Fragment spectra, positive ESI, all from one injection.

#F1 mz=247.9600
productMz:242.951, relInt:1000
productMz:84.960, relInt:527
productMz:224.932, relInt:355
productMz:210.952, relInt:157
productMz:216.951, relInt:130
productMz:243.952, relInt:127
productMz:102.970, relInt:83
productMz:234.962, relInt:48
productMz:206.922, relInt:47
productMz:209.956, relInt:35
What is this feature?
Reads as inorganic or metal-containing ion. (p = 0.65). Observed at 0.3 min.

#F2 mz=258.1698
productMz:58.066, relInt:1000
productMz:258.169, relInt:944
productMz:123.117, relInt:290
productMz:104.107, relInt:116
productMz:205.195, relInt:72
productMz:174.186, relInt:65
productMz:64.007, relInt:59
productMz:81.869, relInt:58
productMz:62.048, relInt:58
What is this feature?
Likely formula C13H23NO4 ([M+H]+, ion C13H24NO4+). (p = 0.78). Observed at 0.8 min.
Candidates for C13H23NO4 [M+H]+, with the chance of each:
10% 4-oxo-4-(2,2,6,6-tetramethylpiperidin-4-yl)oxybutanoic acid, CC1(C)CC(OC(=O)CCC(=O)O)CC(C)(C)N1
90% other
Peaks:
258.169 C13H24NO4+ precursor
174.186 C10H24NO+ (loss of C3O3)
123.117 C9H15+ (loss of C4H9NO4)
104.107 C5H14NO+ (loss of C8H10O3)
58.066 C3H8N+

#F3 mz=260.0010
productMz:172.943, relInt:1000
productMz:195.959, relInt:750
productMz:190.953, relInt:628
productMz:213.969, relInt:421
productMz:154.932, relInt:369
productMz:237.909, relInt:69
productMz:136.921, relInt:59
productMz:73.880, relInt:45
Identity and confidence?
Reads as inorganic or metal-containing ion. (p = 0.80). Observed at 1.0 min.

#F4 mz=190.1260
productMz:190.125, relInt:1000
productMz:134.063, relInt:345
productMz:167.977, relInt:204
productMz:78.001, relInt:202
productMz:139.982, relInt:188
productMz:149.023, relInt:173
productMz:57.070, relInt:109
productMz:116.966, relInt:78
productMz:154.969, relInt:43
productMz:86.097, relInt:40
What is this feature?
Likely formula C9H19NOS ([M+H]+, ion C9H20NOS+). A better scan would help confirm this. (p = 0.75). Observed at 4.1 min.
Peaks:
190.125 C9H20NOS+ precursor
134.063 C5H12NOS+ (loss of C4H8)
86.097 C5H12N+ (loss of C4H8OS)
78.001 CH4NOS+ (loss of C8H16)
57.070 C4H9+ (loss of C5H11NOS)

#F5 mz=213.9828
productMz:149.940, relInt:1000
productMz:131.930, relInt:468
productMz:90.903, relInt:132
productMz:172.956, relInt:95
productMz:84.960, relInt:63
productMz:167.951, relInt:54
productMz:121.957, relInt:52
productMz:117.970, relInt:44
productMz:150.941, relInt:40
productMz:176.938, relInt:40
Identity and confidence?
Reads as inorganic or metal-containing ion. (p = 0.80). Observed at 11.9 min.

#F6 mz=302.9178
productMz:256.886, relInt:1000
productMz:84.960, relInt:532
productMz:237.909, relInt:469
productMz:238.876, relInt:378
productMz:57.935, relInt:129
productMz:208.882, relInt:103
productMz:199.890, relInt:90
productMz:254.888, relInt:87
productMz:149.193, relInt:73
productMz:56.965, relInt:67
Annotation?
Reads as inorganic or metal-containing ion. (p = 0.80). Observed at 12.2 min.

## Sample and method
Source given for the study: C57BL/6N
Acquired on: Q Exactive
Latitude and longitude as deposited: 42.06 N, 87.67 W
Material: drinking water
Method: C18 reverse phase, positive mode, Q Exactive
Time: post stress
Extract: methanol-water (1:1)
Dataset: ONR Primary - Stool
Tags: sleep, GNPS, ONR, Stool, Metabolomics
